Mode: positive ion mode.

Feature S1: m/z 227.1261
Dominant (over 25%): 227.1255 [C10H20NaO4+ (precursor)]
Intermediate (5 to 25%): 163.1482	121.1015 [C9H13+]	209.1535	105.0703 [C8H9+]	107.0860 [C8H11+]	191.1066	167.0704
Minor (up to 5%): 93.0705 [C7H9+]	135.1169 [C10H15+ loss of H5NaO4]	163.1118	95.0860 [C7H11+]	191.1431	209.1174
Best ion formula, uncertain: C10H20NaO4+. The call may need more than this one scan. Eluted at 239 s.

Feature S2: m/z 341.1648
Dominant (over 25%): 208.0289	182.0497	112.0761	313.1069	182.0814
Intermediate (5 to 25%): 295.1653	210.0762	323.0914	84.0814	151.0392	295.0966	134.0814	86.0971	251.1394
Low-mass fragments fit 134.0814 C5H12NO3+, 112.0761 C6H10NO+, 86.0971 C5H12N+, 84.0814 C5H10N+. Formula: undetermined. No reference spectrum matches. Eluted at 240 s.

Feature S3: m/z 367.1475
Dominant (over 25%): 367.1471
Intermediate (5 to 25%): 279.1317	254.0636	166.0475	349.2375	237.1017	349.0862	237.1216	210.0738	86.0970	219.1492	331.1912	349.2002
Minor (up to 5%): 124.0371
Low-mass fragments fit 86.0970 C5H12N+. Formula: undetermined. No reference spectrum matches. Eluted at 240 s.

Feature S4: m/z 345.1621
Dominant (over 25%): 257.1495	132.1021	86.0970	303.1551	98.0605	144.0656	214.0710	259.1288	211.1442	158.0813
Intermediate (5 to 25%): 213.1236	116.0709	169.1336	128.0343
Low-mass fragments fit 158.0813 C7H12NO3+, 144.0656 C6H10NO3+, 132.1021 C6H14NO2+, 128.0343 C5H6NO3+, 116.0709 C5H10NO2+, 98.0605 C5H8NO+, 86.0970 C5H12N+. Formula: undetermined. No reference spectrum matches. Eluted at 241 s.

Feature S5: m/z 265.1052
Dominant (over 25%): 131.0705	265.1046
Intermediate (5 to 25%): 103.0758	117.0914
Low-mass fragments fit 131.0705 C6H11O3+, 117.0914 C6H13O2+, 103.0758 C5H11O2+. Formula: undetermined. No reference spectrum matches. Eluted at 242 s.

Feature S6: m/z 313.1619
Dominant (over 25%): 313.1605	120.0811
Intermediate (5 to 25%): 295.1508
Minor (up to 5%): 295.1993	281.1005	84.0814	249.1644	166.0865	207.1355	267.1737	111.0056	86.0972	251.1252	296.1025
Precursor loses H2O to 295.1508. Low-mass fragments fit 120.0811 C8H10N+, 86.0972 C5H12N+, 84.0814 C5H10N+. Formula: undetermined. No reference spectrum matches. Eluted at 244 s.

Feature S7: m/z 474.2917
Dominant (over 25%): 89.0603 [C4H9O2+]	133.0861 [C6H13O3+]	113.0601 [C6H9O2+]
Intermediate (5 to 25%): 87.0447 [C4H7O2+]	177.1123 [C8H17O4+]	439.2541 [C20H39O10+ loss of H2O + NH3]	131.0704 [C6H11O3+]
Minor (up to 5%): 86.0971
Ion C20H44NO11+, likely [M+NH4]+ of C20H40O11; structure open. Eluted at 244 s.
Possible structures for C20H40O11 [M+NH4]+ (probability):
O=C(O)CCCOCCOCCOCCOCCOCCOCCOCCOCCO (in silico) (0.07)
COC(=O)CCOCCOCCOCCOCCOCCOCCOCCOCCO (0.06)
something else (0.87)

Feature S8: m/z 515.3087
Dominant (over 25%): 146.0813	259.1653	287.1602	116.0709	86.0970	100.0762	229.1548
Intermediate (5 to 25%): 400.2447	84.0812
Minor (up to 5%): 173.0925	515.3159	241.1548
Low-mass fragments fit 146.0813 C6H12NO3+, 116.0709 C5H10NO2+, 100.0762 C5H10NO+, 86.0970 C5H12N+, 84.0812 C5H10N+. Formula: undetermined. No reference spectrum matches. Eluted at 244 s.

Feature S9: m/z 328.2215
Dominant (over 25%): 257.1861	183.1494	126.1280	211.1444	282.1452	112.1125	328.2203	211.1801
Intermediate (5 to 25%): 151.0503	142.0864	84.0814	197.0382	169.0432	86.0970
Low-mass fragments fit 142.0864 C7H12NO2+, 126.1280 C8H16N+, 112.1125 C7H14N+, 86.0970 C5H12N+, 84.0814 C5H10N+. Formula: undetermined. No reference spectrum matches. Eluted at 245 s.

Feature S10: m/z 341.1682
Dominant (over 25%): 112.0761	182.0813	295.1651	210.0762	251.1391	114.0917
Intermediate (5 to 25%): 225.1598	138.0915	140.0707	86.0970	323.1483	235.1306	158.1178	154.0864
Low-mass fragments fit 158.1178 C8H16NO2+, 154.0864 C8H12NO2+, 140.0707 C7H10NO2+, 138.0915 C8H12NO+, 114.0917 C6H12NO+, 112.0761 C6H10NO+, 86.0970 C5H12N+. Formula: undetermined. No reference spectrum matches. Eluted at 247 s.

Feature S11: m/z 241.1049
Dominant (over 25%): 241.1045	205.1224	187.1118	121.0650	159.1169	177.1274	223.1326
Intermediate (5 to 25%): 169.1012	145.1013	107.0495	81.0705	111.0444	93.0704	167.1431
Best ion formula, uncertain: C10H18NaO5+. Another ion of the same compound would help confirm this. Eluted at 248 s.

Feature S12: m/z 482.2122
Dominant (over 25%): 482.2124 [C20H33N3NaO9+ (precursor)]	156.0768 [C6H10N3O2+]	110.0716 [C5H8N3+]	381.1635 [C16H26N2NaO7+]	213.1234 [C10H17N2O3+]
Intermediate (5 to 25%): 86.0970 [C5H12N+]	84.0814 [C5H10N+]	369.1274 [C14H22N2NaO8+]	116.0709 [C5H10NO2+]	268.0795 [C10H15NNaO6+]	436.2827	464.2815	438.1815	242.1027 [C11H16NO5+]
Best ion formula, uncertain: C20H33N3NaO9+. Eluted at 249 s.

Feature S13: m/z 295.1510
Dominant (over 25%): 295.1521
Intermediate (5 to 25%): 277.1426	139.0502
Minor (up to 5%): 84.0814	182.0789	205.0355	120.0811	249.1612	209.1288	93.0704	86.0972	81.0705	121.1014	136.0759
Low-mass fragments fit 121.1014 C9H13+, 93.0704 C7H9+, 86.0972 C5H12N+, 84.0814 C5H10N+, 81.0705 C6H9+. Formula: undetermined. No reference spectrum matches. Eluted at 250 s.

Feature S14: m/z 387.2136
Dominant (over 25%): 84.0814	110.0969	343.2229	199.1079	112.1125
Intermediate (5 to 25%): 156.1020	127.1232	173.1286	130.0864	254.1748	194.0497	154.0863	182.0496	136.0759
Low-mass fragments fit 156.1020 C8H14NO2+, 136.0759 C8H10NO+, 130.0864 C6H12NO2+, 127.1232 C7H15N2+, 112.1125 C7H14N+, 110.0969 C7H12N+, 84.0814 C5H10N+. Tentative formulas, best first: C18H31N2O7+ (score 0.14, explains 89%). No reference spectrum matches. Eluted at 252 s.

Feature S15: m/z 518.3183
Dominant (over 25%): 89.0603 [C4H9O2+]	133.0861 [C6H13O3+]	113.0601 [C6H9O2+]	87.0447 [C4H7O2+]
Intermediate (5 to 25%): 177.1123 [C8H17O4+]	483.2802 [C22H43O11+ loss of H2O + NH3]	175.0967 [C8H15O4+]	131.0705 [C6H11O3+]
Ion C22H48NO12+, likely [M+NH4]+ of C22H44O12; structure open. Eluted at 252 s.
Possible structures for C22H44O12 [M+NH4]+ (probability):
COC(=O)CCOCCOCCOCCOCCOCCOCCOCCOCCOCCO (0.18)
O=CCOCCOCCOCCOCCOCCOCCOCCOCCOCCOCCO (in silico) (0.04)
something else (0.78)

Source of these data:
Species: Mus musculus
Mass spectrometer: Q Exactive
Preparation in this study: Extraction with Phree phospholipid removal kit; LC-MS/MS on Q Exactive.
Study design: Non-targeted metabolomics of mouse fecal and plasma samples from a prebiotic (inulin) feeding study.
Sample: extract: Phree phospholipid removal kit; material: feces; treatment: inulin prebiotic
Project: Plasma and Fecal Samples
Tags: metabolomics, plasma
